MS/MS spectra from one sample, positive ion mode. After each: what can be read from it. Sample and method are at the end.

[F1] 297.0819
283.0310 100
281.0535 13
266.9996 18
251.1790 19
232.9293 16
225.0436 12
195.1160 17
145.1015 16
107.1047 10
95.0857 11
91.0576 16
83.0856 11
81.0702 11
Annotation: Likely iron adduct ion: FeC10H25O4S+. Retention 6.8 min.

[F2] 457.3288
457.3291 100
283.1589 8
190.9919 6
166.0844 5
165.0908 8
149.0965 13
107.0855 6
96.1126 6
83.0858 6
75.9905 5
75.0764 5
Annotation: Composition C27H46NaO4+; not identified further. This ion alone may not settle the call. Retention 6.8 min.

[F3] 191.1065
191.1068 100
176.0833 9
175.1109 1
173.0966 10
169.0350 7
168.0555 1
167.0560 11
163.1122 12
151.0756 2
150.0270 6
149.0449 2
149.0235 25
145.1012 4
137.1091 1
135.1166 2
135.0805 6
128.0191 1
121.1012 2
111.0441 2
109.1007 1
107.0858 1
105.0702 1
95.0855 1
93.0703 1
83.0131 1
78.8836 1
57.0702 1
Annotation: Best ion formula, uncertain: C12H15O2+. This scan alone may not settle the call. Retention 6.8 min.

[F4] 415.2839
401.0231 6
397.3118 20
205.1228 15 C13H17O2+
203.1069 8 C13H15O2+
201.1263 6
191.1064 10 C12H15O2+
173.0971 7 C12H13O+
165.0911 100 C10H13O2+
155.8458 4
149.0964 7 C10H13O+
147.1173 4 C11H15+
123.1170 8 C9H15+
121.1014 7 C9H13+
109.1013 6 C8H13+
103.0898 4
97.1010 5 C7H13+
95.0857 23 C7H11+
90.9766 6
83.0855 5 C6H11+
81.0701 20 C6H9+
69.0704 18 C5H9+
57.0706 3
Annotation: [M+H]+ of C26H38O4; best candidate, uncertain: 11'-Carboxy-alpha-tocotrienol, CC(=CCCC1(C)CCc2c(C)c(O)c(C)c(C)c2O1)CCC=C(C)CCC(=O)O. Likely class: Prenol lipids. Retention 6.8 min.
Chance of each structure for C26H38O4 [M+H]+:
  11'-Carboxy-alpha-tocotrienol, CC(=CCCC1(C)CCc2c(C)c(O)c(C)c(C)c2O1)CCC=C(C)CCC(=O)O 51%
  something else 49%

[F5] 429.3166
429.3195 100 C22H46NaO6+ precursor
411.3239 7
325.3296 2
309.7612 2
289.2165 2
177.0915 3
151.0753 4 C9H11O2+
149.0960 17 C10H13O+
135.0795 2
121.1020 3 C9H13+
115.0366 48 C3H8NaO3+
109.1015 2
107.0852 3 C8H11+
106.8870 2
95.0858 3 C7H11+
91.9110 2
71.0859 2
69.0702 1
Annotation: Best ion formula, uncertain: C22H46NaO6+. Retention 6.8 min.

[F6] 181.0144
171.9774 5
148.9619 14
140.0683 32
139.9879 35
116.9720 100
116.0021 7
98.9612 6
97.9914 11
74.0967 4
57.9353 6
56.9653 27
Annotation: Likely inorganic or metal-containing ion. Retention 6.8 min.

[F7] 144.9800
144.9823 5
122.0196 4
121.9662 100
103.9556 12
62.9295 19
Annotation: Likely inorganic or metal-containing ion. This scan alone may not settle the call. Retention 6.9 min.

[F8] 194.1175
194.1177 100 C11H16NO2+ precursor
135.0441 58 C8H7O2+ loss of C3H9N
130.9889 7
129.9787 3
112.9784 7
112.9666 3
111.9683 5
107.0493 3 C7H7O+ loss of C4H9NO
71.9522 18
58.0657 20 C3H8N+
Annotation: C11H16NO2+; most likely C11H16NO2 as [M]+. No structure assigned. Retention 6.9 min.
Chance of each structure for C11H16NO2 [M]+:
  (4-carboxyphenyl)methyl-trimethylazanium, C[N+](C)(C)Cc1ccc(C(=O)O)cc1 48%
  (3-carboxyphenyl)methyl-trimethylazanium, C[N+](C)(C)Cc1cccc(C(=O)O)c1 3%
  something else 49%

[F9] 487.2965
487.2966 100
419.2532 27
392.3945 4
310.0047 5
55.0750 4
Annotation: Best ion formula, uncertain: C26H44N2NaO3S+. This ion alone may not settle the call. Retention 6.9 min.

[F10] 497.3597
497.3615 100 C30H50NaO4+ precursor
455.3164 7
357.8011 5
345.2406 9 C20H34NaO3+
173.0203 4 C8H6NaO3+
155.0105 17
98.9845 7
73.0962 4
67.0545 5 C5H7+
Annotation: Best ion formula, uncertain: C30H50NaO4+. This scan alone may not settle the call. Retention 6.9 min.
Chance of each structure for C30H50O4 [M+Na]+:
  Bryodulcosigenin, CC(CCC(O)C(C)(C)O)C1CCC2(C)C3CC=C4C(CCC(O)C4(C)C)C3(C)C(=O)CC12C 28%
  something else 72%

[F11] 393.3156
393.3161 100 C28H41O+ precursor
263.1807 7 C20H23+
197.1322 34 C15H17+
91.9136 8
64.0517 6
Annotation: Best ion formula, uncertain: C28H41O+. Retention 7.0 min.
Chance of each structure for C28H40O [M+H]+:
  C=C(C=CC(C)C1CCC2C3=CC=C4CCCCC4(C)C3CCC21C)C(C)C=O 14%
  C=C1CCC(O)CC1=CC=C1C=CCC2(C)C1CCC2C(C)C=CC(=C)C(C)C 3%
  something else 83%

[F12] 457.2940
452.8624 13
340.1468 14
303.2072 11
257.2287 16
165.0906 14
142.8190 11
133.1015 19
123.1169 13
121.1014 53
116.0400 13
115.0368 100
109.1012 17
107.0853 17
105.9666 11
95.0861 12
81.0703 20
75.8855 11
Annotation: Fragments with one fitting formula: 133.1015 C10H13+, 123.1169 C9H15+, 121.1014 C9H13+, 109.1012 C8H13+, 107.0853 C8H11+, 95.0861 C7H11+, 81.0703 C6H9+. Formula: undetermined. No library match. Retention 7.0 min.

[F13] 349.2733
349.2741 100 C22H37O3+ precursor
346.2009 5
293.2104 26 C18H29O3+ loss of C4H8
246.2842 5
180.0446 6
179.1435 35 C12H19O+
123.0807 34 C8H11O+
110.1478 5
102.1358 6
90.9767 5
83.0857 5 C6H11+
81.0701 6 C6H9+
69.0700 5 C5H9+
Annotation: C22H37O3+; most likely C22H36O3 as [M+H]+. No structure assigned. Retention 7.0 min.
Chance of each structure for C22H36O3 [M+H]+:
  12,15-Epoxy-13,14-dimethyleicosa-10,12,14-trienoic acid, CCCCCc1oc(C=CCCCCCCCCC(=O)O)c(C)c1C 31%
  something else 69%

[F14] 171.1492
171.1494 100 C9H19N2O+ precursor
148.9777 19
145.0733 2
130.9665 13
129.9588 3
125.9613 2
116.9725 3
107.9504 5
106.9632 3
91.9150 2
89.9401 4
89.0711 66 C3H9N2O+ loss of C6H10
88.9528 13
83.0857 10 C6H11+ loss of C3H8N2O
72.9377 8
72.0447 50 C3H6NO+ loss of C6H13N
55.0548 3 C4H7+
Annotation: [M+H]+ of C9H18N2O; best candidate, uncertain: 3-Cyclohexyl-1,1-dimethylurea, CN(C)C(=O)NC1CCCCC1. Retention 7.0 min.
Chance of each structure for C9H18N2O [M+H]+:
  3-Cyclohexyl-1,1-dimethylurea, CN(C)C(=O)NC1CCCCC1 57%
  something else 43%

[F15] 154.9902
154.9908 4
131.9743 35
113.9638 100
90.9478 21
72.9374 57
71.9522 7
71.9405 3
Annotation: Likely inorganic or metal-containing ion. Retention 7.0 min.

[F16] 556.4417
491.3394 7
424.3564 7
216.9241 8
133.0858 45 C6H13O3+
90.9766 15
89.0598 100 C4H9O2+
85.1015 13 C6H13+
80.9480 8
71.0859 15 C5H11+
62.8940 6
57.0705 15 C4H9+
Annotation: Likely Octaethylene glycol monododecyl ether, CCCCCCCCCCCCOCCOCCOCCOCCOCCOCCOCCOCCO or a close isomer (C28H58O9, [M+NH4]+). Likely class: Organooxygen compounds. Retention 7.1 min.
Chance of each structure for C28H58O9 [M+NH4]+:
  Octaethylene glycol monododecyl ether, CCCCCCCCCCCCOCCOCCOCCOCCOCCOCCOCCOCCO 72%
  something else 28%

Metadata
Organism: Rattus norvegicus
MS platform: Q Exactive
Preparation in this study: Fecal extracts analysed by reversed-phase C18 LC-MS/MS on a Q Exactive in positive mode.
Setting: chronic disruption of rhythms
Material: feces
Treatment: prebiotic diet
Project: ONR Primary - Rat - fecal
